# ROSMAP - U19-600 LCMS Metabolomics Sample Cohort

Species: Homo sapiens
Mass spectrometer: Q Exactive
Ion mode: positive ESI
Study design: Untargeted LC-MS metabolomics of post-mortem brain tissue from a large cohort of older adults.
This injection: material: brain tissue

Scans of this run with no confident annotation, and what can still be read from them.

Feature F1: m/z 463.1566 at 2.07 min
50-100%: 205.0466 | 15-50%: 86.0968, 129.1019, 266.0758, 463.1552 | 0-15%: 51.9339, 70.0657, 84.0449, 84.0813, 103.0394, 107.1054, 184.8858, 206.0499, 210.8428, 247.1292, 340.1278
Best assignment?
By mass alone: 129.1019 C6H13N2O+, 103.0394 C4H7O3+, 86.0968 C5H12N+, 84.0813 C5H10N+, 84.0449 C4H6NO+. Possible markers: 86.0968 (leucine or isoleucine immonium).

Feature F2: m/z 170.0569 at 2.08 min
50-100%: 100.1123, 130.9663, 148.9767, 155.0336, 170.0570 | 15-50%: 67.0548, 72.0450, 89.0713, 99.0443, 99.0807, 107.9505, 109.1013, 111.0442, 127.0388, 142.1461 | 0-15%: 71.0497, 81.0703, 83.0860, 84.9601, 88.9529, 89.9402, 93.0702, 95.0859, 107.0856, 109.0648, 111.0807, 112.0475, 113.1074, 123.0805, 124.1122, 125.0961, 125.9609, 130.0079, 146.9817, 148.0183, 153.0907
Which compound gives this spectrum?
By mass alone: 127.0388 C6H7O3+, 111.0442 C6H7O2+, 109.0648 C7H9O+, 99.0807 C6H11O+, 99.0443 C5H7O2+, 93.0702 C7H9+.

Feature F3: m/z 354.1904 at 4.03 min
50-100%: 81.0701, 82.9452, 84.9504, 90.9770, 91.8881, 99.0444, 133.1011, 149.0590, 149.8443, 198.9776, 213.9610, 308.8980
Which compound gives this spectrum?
Ion formula probably C18H28NO6+. This scan alone may not settle the call.
